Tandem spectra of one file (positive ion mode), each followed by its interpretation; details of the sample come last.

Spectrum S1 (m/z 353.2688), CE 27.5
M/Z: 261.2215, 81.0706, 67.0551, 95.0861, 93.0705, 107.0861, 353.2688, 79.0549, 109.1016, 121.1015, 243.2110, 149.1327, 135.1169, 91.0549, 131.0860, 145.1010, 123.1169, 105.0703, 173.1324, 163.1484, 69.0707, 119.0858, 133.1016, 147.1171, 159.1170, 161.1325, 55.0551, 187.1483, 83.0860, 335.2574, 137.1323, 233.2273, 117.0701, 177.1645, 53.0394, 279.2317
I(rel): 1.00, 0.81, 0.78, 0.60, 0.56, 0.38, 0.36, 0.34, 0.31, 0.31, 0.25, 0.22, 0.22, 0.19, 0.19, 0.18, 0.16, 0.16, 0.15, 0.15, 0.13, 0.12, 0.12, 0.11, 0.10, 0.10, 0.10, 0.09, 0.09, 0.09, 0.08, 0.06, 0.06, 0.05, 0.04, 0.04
label: C18H29O+ (C3H8O3 lost), C6H9+, C5H7+, C7H11+, C7H9+, C8H11+, C21H37O4+ (precursor), C6H7+, C8H13+, C9H13+, C18H27+, C11H17+, C10H15+, C7H7+, C10H11+, C11H13+, C9H15+, C8H9+, C13H17+, C12H19+, C5H9+, C9H11+, C10H13+, C11H15+, C12H15+, C12H17+, C4H7+, C14H19+, C6H11+, -, C10H17+, C17H29+, C9H9+, C13H21+, C4H5+, C18H31O2+ (C3H6O2 lost)
Call: Tentatively the lipid MG 18:3 (C21H36O4, [M+H]+).

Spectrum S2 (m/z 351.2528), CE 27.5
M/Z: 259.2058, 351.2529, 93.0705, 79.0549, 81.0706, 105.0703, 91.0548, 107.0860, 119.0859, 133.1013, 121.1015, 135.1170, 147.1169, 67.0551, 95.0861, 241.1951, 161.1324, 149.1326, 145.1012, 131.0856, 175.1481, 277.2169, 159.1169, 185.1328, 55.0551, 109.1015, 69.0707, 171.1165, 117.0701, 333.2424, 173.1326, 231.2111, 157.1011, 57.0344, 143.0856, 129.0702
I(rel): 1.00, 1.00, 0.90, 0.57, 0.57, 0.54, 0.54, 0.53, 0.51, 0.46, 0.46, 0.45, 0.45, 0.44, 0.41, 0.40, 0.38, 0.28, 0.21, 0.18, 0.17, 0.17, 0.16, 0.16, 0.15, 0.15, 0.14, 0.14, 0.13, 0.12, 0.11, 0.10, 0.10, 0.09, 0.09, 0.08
label: C18H27O+ (C3H8O3 lost), C21H35O4+ (precursor), C7H9+, C6H7+, C6H9+, C8H9+, C7H7+, C8H11+, C9H11+, C10H13+, C9H13+, C10H15+, C11H15+, C5H7+, C7H11+, C18H25+, C12H17+, C11H17+, C11H13+, C10H11+, C13H19+, C18H29O2+ (C3H6O2 lost), C12H15+, C14H17+, C4H7+, C8H13+, C5H9+, C13H15+, C9H9+, C21H33O3+ (H2O lost), C13H17+, C17H27+, C12H13+, C3H5O+, C11H11+, C10H9+
Call: C21H35O4+; most likely C21H34O4 as [M+H]+. No structure assigned.

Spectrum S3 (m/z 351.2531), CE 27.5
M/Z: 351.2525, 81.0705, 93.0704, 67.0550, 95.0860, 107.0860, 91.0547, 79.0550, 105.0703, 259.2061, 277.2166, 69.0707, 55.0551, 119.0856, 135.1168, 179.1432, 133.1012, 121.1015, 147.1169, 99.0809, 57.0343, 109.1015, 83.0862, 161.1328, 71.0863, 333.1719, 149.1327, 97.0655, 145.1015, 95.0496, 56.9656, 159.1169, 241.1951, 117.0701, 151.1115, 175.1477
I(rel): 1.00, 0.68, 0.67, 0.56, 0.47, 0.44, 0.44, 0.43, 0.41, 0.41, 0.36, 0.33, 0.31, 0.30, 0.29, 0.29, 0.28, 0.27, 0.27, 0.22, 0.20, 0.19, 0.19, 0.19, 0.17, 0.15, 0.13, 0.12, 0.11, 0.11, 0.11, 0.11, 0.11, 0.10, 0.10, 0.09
label: C21H35O4+ (precursor), C6H9+, C7H9+, C5H7+, C7H11+, C8H11+, C7H7+, C6H7+, C8H9+, C18H27O+ (C3H8O3 lost), C18H29O2+ (C3H6O2 lost), C5H9+, C4H7+, C9H11+, C10H15+, C12H19O+, C10H13+, C9H13+, C11H15+, C6H11O+, C3H5O+, C8H13+, C6H11+, C12H17+, C5H11+, -, C11H17+, C6H9O+, C11H13+, C6H7O+, -, C12H15+, C18H25+, C9H9+, C10H15O+, C13H19+
Call: Tentatively the lipid MG 18:3;O (C21H36O5, [M+H-H2O]+).

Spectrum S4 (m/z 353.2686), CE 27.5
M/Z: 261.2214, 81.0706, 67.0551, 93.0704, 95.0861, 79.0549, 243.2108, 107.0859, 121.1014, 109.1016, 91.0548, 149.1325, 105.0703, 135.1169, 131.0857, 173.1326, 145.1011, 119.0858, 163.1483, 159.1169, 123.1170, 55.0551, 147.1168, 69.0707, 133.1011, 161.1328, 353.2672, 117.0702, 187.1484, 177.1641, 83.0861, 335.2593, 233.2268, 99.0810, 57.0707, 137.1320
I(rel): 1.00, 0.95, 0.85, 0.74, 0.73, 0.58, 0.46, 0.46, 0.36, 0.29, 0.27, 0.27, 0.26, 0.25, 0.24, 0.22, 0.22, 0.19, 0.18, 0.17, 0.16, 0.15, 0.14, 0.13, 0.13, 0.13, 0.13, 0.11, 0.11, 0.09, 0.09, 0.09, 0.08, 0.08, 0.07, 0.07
label: C18H29O+ (C3H8O3 lost), C6H9+, C5H7+, C7H9+, C7H11+, C6H7+, C18H27+, C8H11+, C9H13+, C8H13+, C7H7+, C11H17+, C8H9+, C10H15+, C10H11+, C13H17+, C11H13+, C9H11+, C12H19+, C12H15+, C9H15+, C4H7+, C11H15+, C5H9+, C10H13+, C12H17+, C21H37O4+ (precursor), C9H9+, C14H19+, C13H21+, C6H11+, C21H35O3+ (H2O lost), C17H29+, C6H11O+, C4H9+, C10H17+
Call: Tentatively the lipid MG 18:3 (C21H36O4, [M+H]+).

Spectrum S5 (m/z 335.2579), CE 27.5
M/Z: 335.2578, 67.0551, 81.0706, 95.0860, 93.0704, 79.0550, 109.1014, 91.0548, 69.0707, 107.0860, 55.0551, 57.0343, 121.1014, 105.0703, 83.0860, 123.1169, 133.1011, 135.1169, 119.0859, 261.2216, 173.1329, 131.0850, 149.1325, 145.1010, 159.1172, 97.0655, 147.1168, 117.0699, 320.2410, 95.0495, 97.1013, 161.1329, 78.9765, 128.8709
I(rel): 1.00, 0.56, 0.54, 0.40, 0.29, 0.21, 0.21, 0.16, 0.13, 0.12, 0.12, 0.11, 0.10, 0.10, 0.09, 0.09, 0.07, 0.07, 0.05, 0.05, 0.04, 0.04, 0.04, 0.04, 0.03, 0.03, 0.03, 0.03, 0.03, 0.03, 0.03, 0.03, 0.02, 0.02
label: C21H35O3+ (precursor), C5H7+, C6H9+, C7H11+, C7H9+, C6H7+, C8H13+, C7H7+, C5H9+, C8H11+, C4H7+, C3H5O+, C9H13+, C8H9+, C6H11+, C9H15+, C10H13+, C10H15+, C9H11+, C18H29O+ (C3H6O2 lost), C13H17+, C10H11+, C11H17+, C11H13+, C12H15+, C6H9O+, C11H15+, C9H9+, -, C6H7O+, C7H13+, C12H17+, -, -
Call: Tentatively the lipid MG 18:3 (C21H36O4, [M+H-H2O]+).

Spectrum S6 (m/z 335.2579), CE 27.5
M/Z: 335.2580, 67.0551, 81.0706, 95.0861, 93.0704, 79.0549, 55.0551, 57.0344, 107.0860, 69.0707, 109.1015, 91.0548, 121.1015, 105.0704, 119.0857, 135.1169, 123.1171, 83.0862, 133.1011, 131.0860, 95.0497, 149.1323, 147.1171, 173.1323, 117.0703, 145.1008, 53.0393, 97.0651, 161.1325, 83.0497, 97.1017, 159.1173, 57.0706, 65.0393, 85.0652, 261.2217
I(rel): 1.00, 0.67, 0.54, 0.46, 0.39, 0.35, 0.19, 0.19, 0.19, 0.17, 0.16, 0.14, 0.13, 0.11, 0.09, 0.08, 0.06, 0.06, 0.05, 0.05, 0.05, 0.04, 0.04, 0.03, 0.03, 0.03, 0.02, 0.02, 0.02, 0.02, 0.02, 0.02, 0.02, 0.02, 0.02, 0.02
label: C21H35O3+ (precursor), C5H7+, C6H9+, C7H11+, C7H9+, C6H7+, C4H7+, C3H5O+, C8H11+, C5H9+, C8H13+, C7H7+, C9H13+, C8H9+, C9H11+, C10H15+, C9H15+, C6H11+, C10H13+, C10H11+, C6H7O+, C11H17+, C11H15+, C13H17+, C9H9+, -, -, -, -, -, -, -, -, -, -, -
Call: Tentatively the lipid MG 18:3 (C21H36O4, [M+H-H2O]+).

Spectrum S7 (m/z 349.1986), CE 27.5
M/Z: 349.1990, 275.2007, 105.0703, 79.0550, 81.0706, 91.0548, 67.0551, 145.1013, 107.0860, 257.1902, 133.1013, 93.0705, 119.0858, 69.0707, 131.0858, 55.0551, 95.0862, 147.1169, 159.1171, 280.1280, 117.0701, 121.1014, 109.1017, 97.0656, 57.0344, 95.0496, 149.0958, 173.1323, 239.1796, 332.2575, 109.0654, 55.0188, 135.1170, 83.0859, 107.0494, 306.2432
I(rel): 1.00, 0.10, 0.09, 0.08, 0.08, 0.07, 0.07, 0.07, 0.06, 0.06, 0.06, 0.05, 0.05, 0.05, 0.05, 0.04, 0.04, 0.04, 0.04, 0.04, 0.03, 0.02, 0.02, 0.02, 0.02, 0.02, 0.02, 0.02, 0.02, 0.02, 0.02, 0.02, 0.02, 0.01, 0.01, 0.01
label: C18H30NaO5+ (precursor), C18H27O2+ (H3NaO3 lost), C8H9+, C6H7+, C6H9+, C7H7+, C5H7+, C11H13+, C8H11+, C18H25O+ (H5NaO4 lost), C10H13+, C7H9+, C9H11+, C5H9+, C10H11+, C4H7+, C7H11+, C11H15+, C12H15+, -, C9H9+, C9H13+, C8H13+, C6H9O+, C3H5O+, C6H7O+, C10H13O+, C13H17+, -, -, C7H9O+, C3H3O+, C10H15+, C6H11+, C7H7O+, -
Call: C18H30NaO5+; most likely C18H30O5 as [M+Na]+. No structure assigned.

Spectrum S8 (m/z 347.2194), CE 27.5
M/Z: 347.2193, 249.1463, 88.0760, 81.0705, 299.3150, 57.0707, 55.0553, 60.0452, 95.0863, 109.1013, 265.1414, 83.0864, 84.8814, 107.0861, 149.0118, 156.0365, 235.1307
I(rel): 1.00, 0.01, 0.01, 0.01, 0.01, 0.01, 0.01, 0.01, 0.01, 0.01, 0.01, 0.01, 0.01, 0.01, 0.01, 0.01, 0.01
label: C19H32NaO4+ (precursor), C13H22NaO3+ (C6H10O lost), -, C6H9+, -, C4H9+, C4H7+, -, C7H11+, C8H13+, C13H22NaO4+ (C6H10 lost), C6H11+, -, C8H11+, -, -, C12H20NaO3+
Call: C19H32NaO4+; most likely C19H32O4 as [M+Na]+. No structure assigned.

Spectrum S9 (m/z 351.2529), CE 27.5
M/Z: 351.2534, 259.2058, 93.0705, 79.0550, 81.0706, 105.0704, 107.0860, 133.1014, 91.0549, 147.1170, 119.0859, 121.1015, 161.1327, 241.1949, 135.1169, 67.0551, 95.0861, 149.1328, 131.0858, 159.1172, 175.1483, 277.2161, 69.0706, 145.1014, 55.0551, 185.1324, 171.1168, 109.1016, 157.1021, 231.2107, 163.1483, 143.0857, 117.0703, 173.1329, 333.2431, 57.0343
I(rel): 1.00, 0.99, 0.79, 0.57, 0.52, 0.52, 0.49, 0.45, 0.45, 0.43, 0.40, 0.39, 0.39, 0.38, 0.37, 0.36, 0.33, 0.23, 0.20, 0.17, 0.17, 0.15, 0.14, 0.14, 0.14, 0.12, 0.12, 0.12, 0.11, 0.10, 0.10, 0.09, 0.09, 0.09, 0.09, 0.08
label: C21H35O4+ (precursor), C18H27O+ (C3H8O3 lost), C7H9+, C6H7+, C6H9+, C8H9+, C8H11+, C10H13+, C7H7+, C11H15+, C9H11+, C9H13+, C12H17+, C18H25+, C10H15+, C5H7+, C7H11+, C11H17+, C10H11+, C12H15+, C13H19+, C18H29O2+ (C3H6O2 lost), C5H9+, C11H13+, C4H7+, C14H17+, C13H15+, C8H13+, C12H13+, C17H27+, C12H19+, C11H11+, C9H9+, C13H17+, C21H33O3+ (H2O lost), C3H5O+
Call: C21H35O4+; most likely C21H34O4 as [M+H]+. No structure assigned.

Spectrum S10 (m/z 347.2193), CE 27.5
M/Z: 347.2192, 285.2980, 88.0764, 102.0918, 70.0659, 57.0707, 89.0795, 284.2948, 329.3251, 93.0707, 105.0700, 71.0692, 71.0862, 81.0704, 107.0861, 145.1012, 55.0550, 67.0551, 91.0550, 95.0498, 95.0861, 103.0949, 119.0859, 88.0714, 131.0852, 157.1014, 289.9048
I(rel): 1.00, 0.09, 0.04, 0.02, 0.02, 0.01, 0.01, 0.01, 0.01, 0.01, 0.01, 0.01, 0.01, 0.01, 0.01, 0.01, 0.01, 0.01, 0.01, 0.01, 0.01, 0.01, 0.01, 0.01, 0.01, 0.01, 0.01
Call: By mass alone: 145.1012 C11H13+, 119.0859 C9H11+, 107.0861 C8H11+, 105.0700 C8H9+, 102.0918 C5H12NO+, 95.0861 C7H11+, 95.0498 C6H7O+, 93.0707 C7H9+, 91.0550 C7H7+, 88.0764 C4H10NO+, 81.0704 C6H9+, 71.0862 C5H11+.

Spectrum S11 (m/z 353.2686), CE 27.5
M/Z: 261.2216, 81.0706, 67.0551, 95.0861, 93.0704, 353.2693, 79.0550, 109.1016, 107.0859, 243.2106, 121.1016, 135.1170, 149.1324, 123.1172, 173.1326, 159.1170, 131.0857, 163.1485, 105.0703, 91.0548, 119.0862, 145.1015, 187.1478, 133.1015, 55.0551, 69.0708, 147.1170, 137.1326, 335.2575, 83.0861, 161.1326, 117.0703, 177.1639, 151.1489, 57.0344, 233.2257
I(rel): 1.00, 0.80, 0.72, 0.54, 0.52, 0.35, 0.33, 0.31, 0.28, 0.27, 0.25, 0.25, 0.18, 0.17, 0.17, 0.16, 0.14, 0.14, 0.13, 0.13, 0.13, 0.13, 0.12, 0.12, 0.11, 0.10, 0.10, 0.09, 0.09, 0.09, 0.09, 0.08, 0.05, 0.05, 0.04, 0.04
label: C18H29O+ (C3H8O3 lost), C6H9+, C5H7+, C7H11+, C7H9+, C21H37O4+ (precursor), C6H7+, C8H13+, C8H11+, C18H27+, C9H13+, C10H15+, C11H17+, C9H15+, C13H17+, C12H15+, C10H11+, C12H19+, C8H9+, C7H7+, C9H11+, C11H13+, C14H19+, C10H13+, C4H7+, C5H9+, C11H15+, C10H17+, -, C6H11+, C12H17+, C9H9+, C13H21+, C11H19+, C3H5O+, -
Call: Tentatively the lipid MG 18:3 (C21H36O4, [M+H]+).

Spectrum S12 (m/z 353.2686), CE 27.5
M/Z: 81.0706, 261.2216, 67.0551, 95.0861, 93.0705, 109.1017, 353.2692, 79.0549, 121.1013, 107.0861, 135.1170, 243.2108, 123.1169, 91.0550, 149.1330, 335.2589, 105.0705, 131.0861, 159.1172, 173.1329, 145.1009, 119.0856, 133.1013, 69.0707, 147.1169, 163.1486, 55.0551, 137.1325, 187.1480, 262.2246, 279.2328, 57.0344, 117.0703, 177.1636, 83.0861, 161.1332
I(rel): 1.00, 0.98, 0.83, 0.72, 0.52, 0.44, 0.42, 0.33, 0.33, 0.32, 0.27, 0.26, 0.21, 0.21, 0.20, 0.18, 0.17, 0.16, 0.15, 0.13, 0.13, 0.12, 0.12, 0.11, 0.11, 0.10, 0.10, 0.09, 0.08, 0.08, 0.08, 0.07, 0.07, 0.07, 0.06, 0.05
label: C6H9+, C18H29O+ (C3H8O3 lost), C5H7+, C7H11+, C7H9+, C8H13+, C21H37O4+ (precursor), C6H7+, C9H13+, C8H11+, C10H15+, C18H27+, C9H15+, C7H7+, C11H17+, C21H35O3+ (H2O lost), C8H9+, C10H11+, C12H15+, C13H17+, C11H13+, C9H11+, C10H13+, C5H9+, C11H15+, C12H19+, C4H7+, C10H17+, C14H19+, -, C18H31O2+ (C3H6O2 lost), C3H5O+, C9H9+, C13H21+, C6H11+, C12H17+
Call: Tentatively the lipid MG 18:3 (C21H36O4, [M+H]+).

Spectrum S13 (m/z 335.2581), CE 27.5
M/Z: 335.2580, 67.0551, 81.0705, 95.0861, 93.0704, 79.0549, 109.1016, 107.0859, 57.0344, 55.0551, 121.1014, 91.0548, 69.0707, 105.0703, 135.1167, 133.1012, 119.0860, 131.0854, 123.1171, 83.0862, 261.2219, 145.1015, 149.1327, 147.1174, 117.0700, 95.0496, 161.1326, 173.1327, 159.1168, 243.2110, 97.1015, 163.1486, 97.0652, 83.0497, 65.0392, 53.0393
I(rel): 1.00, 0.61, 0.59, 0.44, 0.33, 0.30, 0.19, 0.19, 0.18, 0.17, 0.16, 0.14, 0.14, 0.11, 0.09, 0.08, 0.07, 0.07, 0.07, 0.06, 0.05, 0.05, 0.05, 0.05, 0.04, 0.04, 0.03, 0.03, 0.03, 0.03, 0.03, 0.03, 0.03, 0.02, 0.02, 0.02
label: C21H35O3+ (precursor), C5H7+, C6H9+, C7H11+, C7H9+, C6H7+, C8H13+, C8H11+, C3H5O+, C4H7+, C9H13+, C7H7+, C5H9+, C8H9+, C10H15+, C10H13+, C9H11+, C10H11+, C9H15+, C6H11+, C18H29O+ (C3H6O2 lost), C11H13+, C11H17+, C11H15+, C9H9+, C6H7O+, C12H17+, C13H17+, C12H15+, C18H27+ (C3H8O3 lost), C7H13+, C12H19+, C6H9O+, -, -, -
Call: Tentatively the lipid MG 18:3 (C21H36O4, [M+H-H2O]+).

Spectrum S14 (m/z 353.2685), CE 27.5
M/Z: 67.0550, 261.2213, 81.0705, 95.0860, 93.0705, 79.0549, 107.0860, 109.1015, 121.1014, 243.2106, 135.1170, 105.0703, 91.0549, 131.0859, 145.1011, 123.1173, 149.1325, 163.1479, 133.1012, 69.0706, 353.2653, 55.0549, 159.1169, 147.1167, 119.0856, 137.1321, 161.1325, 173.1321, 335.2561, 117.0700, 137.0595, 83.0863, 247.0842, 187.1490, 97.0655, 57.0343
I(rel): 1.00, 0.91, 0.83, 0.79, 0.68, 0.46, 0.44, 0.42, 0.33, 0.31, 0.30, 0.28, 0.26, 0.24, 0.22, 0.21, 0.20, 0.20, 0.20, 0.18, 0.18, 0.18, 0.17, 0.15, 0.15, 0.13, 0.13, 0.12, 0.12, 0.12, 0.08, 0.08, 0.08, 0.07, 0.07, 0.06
label: C5H7+, C18H29O+ (C3H8O3 lost), C6H9+, C7H11+, C7H9+, C6H7+, C8H11+, C8H13+, C9H13+, C18H27+, C10H15+, C8H9+, C7H7+, C10H11+, C11H13+, C9H15+, C11H17+, C12H19+, C10H13+, C5H9+, -, C4H7+, C12H15+, C11H15+, C9H11+, C10H17+, C12H17+, C13H17+, -, C9H9+, C8H9O2+, C6H11+, -, C14H19+, C6H9O+, C3H5O+
Call: Tentatively the lipid MG 18:3 (C21H36O4, [M+H]+).

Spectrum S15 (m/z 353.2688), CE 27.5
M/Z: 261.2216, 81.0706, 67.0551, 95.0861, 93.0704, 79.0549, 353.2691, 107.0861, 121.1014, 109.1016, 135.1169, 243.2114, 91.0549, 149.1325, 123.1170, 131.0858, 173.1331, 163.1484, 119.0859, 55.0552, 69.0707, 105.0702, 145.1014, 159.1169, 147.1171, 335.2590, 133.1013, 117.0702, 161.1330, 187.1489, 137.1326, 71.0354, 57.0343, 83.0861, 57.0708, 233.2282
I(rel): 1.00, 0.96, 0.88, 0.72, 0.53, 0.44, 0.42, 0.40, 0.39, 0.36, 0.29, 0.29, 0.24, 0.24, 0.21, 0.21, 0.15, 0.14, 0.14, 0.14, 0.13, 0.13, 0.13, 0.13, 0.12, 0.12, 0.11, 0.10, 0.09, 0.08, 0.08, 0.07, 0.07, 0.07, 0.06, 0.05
label: C18H29O+ (C3H8O3 lost), C6H9+, C5H7+, C7H11+, C7H9+, C6H7+, C21H37O4+ (precursor), C8H11+, C9H13+, C8H13+, C10H15+, C18H27+, C7H7+, C11H17+, C9H15+, C10H11+, C13H17+, C12H19+, C9H11+, C4H7+, C5H9+, C8H9+, C11H13+, C12H15+, C11H15+, C21H35O3+ (H2O lost), C10H13+, C9H9+, C12H17+, C14H19+, C10H17+, -, C3H5O+, C6H11+, C4H9+, -
Call: Tentatively the lipid MG 18:3 (C21H36O4, [M+H]+).

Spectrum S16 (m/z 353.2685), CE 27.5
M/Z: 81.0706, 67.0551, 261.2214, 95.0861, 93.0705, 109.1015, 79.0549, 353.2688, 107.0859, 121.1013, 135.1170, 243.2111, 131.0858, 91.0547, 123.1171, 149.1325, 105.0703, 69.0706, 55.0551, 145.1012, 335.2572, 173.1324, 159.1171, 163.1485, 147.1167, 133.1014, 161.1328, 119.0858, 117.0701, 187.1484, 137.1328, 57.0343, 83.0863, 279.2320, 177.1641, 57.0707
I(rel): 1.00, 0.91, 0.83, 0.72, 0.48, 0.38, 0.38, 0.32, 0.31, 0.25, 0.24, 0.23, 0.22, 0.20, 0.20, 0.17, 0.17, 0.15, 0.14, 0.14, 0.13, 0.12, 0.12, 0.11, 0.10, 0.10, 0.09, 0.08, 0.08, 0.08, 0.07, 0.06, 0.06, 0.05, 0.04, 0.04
label: C6H9+, C5H7+, C18H29O+ (C3H8O3 lost), C7H11+, C7H9+, C8H13+, C6H7+, C21H37O4+ (precursor), C8H11+, C9H13+, C10H15+, C18H27+, C10H11+, C7H7+, C9H15+, C11H17+, C8H9+, C5H9+, C4H7+, C11H13+, -, C13H17+, C12H15+, C12H19+, C11H15+, C10H13+, C12H17+, C9H11+, C9H9+, C14H19+, C10H17+, C3H5O+, C6H11+, C18H31O2+ (C3H6O2 lost), C13H21+, C4H9+
Call: Tentatively the lipid MG 18:3 (C21H36O4, [M+H]+).

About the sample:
Source given for the study: Musa balbisiana
Acquired on: Q Exactive
Project: Reference metabolome of Musa balbisiana, several tissues, redundant spectra removed
